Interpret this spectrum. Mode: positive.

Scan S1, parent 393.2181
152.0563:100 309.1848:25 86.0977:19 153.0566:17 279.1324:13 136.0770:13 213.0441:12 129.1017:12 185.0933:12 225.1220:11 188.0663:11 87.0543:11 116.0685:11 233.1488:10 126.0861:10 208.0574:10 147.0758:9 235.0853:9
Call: Low-mass fragments fit 87.0543 C3H7N2O+, 86.0977 C5H12N+. Often a marker: 86.0977 (leucine or isoleucine immonium); isomers are possible. tR 2.3 min.

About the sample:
Organism or sample type: Mus musculus
MS platform: maXis
Preparation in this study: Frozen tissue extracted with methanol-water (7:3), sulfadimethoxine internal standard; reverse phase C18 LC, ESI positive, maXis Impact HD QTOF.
Sample metadata: health: healthy; extract: methanol-water (7:3); treatment: gavage of phenylalanocholic, leucocholic and tyrosocholic acid mix; method: C18 reverse phase, ESI positive, maXis Impact HD; material: duodenum; background: antibiotic treated (ampicillin, vancomycin, neomycin, metronidazole)
Study: Antibiotic Mice All Tissue
Tags: Antibiotics, Bile Acids, Mice tissue
MassIVE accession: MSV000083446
